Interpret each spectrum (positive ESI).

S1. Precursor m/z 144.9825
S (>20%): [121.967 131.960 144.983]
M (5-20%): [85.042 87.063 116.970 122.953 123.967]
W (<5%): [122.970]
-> Likely inorganic or metal-containing ion. Confidence 0.80. Retention 8.7 min.

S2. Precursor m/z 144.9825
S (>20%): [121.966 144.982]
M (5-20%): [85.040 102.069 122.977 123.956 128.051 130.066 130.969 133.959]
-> Ion formula probably C5H2N2NaS+. Some main peaks are unassigned, so the spectrum may be mixed. Retention 8.7 min.

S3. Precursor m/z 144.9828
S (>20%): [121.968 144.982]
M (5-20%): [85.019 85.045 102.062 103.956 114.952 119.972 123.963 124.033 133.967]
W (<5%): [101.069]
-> Likely inorganic or metal-containing ion. Confidence 0.80. Retention 8.8 min.

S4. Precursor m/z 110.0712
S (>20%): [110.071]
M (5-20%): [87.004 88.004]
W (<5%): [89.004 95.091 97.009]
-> Ion formula probably C5H8N3+. Retention 8.7 min.

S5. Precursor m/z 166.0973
S (>20%): [124.087 [C6H10N3+] 166.098 [precursor]]
M (5-20%): [84.042 107.059 120.083 125.088 148.086]
W (<5%): [80.947 82.061 83.051 83.062 107.009 121.085 123.088 126.057 138.106 140.051 149.060]
-> Likely formula C8H11N3O ([M+H]+, ion C8H12N3O+). This scan alone may not settle the call. Confidence 0.91. Retention 8.7 min.
Structure candidates for C8H11N3O [M+H]+, most likely first: 0.07 N-(2,5-dimethylpyrimidin-4-yl)acetamide, CC(=O)Nc1nc(C)ncc1C (in silico); 0.03 N-(4,6-dimethylpyrimidin-2-yl)acetamide, CC(=O)Nc1nc(C)cc(C)n1; 0.90 something else

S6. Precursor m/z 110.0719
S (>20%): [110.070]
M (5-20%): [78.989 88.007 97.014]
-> Ion formula probably C5H8N3+. Retention 8.3 min.

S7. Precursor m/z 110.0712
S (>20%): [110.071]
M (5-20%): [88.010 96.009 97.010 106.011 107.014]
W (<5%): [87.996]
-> Ion formula probably C5H8N3+. This scan alone may not settle the call. Retention 8.7 min.

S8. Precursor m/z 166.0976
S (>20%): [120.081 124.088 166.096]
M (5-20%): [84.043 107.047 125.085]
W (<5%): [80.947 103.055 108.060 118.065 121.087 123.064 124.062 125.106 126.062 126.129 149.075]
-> Ranked ion formulas (unconfirmed): C8H12N3O+, score 0.78. Top candidate: [M+H]+ of C8H11N3O. Mass differences fit C2H2O to 124.088. Low-mass fragments fit 120.081 C8H10N+. Retention 8.2 min.

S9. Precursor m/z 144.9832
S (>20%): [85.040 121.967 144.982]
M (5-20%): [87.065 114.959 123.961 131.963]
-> Likely inorganic or metal-containing ion. Confidence 0.80. Retention 8.8 min.

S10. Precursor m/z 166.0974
S (>20%): [120.080 124.088 [C6H10N3+] 166.098 [precursor]]
M (5-20%): [125.068 148.088]
W (<5%): [83.059 96.067 103.052 107.063 120.058 121.055 122.079 123.076 123.095 131.044 135.845 136.104 138.105 139.089 143.926 149.084]
-> Likely formula C8H11N3O ([M+H]+, ion C8H12N3O+). This scan alone may not settle the call. Confidence 0.85. Retention 8.2 min.

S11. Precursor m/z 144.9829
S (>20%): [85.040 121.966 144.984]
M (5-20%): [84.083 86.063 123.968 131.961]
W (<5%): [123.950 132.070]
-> Likely inorganic or metal-containing ion. Confidence 0.80. Retention 8.8 min.

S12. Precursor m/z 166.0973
S (>20%): [120.083 124.087 [C6H10N3+] 166.099 [precursor]]
M (5-20%): [84.045 [C4H6NO+] 107.062 121.081 125.069 125.088 148.092 149.073]
W (<5%): [103.049 109.075 111.056 122.060 123.089 125.105 126.075 139.114 148.072 149.056]
-> Likely formula C8H11N3O ([M+H]+, ion C8H12N3O+). This scan alone may not settle the call. Confidence 0.83. Retention 8.2 min.

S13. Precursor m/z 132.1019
S (>20%): [86.096 [C5H12N+] 132.102 [precursor]]
W (<5%): [125.072]
-> Likely formula C6H13NO2 ([M+H]+, ion C6H14NO2+). This scan alone may not settle the call. Confidence 0.81. Retention 8.0 min.
Structure candidates for C6H13NO2 [M+H]+, most likely first: 0.49 Leucine, CC(C)CC(N)C(=O)O; 0.07 Isoleucine, CCC(C)C(N)C(=O)O; 0.44 something else

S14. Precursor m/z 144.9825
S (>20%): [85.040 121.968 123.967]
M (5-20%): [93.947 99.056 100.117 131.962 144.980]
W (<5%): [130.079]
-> Likely inorganic or metal-containing ion. Confidence 0.80. Retention 8.6 min.

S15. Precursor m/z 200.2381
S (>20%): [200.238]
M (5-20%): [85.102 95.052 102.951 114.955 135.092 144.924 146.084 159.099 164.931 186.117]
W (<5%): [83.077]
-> Ion formula probably C13H30N+. Retention 8.6 min.

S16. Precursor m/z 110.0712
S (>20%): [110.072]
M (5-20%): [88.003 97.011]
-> Ion formula C5H8N3+; adduct and structure open. This scan alone may not settle the call. Retention 8.7 min.

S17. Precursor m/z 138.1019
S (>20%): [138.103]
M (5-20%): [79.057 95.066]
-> Ion formula probably C7H12N3+. This scan alone may not settle the call. Retention 8.4 min.

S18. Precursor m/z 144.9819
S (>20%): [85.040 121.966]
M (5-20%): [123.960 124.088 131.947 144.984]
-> Ion formula C2H7ClO3P+; adduct and structure open. Some main peaks are unassigned, so the spectrum may be mixed. Retention 8.8 min.

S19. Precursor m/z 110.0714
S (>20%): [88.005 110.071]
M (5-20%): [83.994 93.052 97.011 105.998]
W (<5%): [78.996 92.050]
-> Ion formula probably C5H8N3+. Retention 8.7 min.

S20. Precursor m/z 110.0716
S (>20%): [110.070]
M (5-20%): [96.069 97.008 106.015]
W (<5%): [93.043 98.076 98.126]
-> Ion formula C5H8N3+; adduct and structure open. This scan alone may not settle the call. Retention 8.6 min.

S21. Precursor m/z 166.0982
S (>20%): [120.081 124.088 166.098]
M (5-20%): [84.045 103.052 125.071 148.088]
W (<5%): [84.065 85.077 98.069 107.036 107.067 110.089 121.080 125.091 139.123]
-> Likely formula C8H11N3O ([M+H]+, ion C8H12N3O+). Retention 8.8 min.

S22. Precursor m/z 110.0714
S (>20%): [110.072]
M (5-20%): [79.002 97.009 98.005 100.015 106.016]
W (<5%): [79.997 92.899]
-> Ion formula probably C5H8N3+. This scan alone may not settle the call. Retention 8.7 min.

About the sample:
Source: Escherichia coli
MS platform: maXis 4G
Study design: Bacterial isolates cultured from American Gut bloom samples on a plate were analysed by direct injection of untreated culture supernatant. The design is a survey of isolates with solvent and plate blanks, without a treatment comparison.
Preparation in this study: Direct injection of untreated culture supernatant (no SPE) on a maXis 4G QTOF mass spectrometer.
Material: culture supernatant
Extract: untreated, no SPE
Setting: American Gut bloom isolates
Method: direct injection, maXis 4G
Dataset: AMG Bloom Attack untreated supernatant
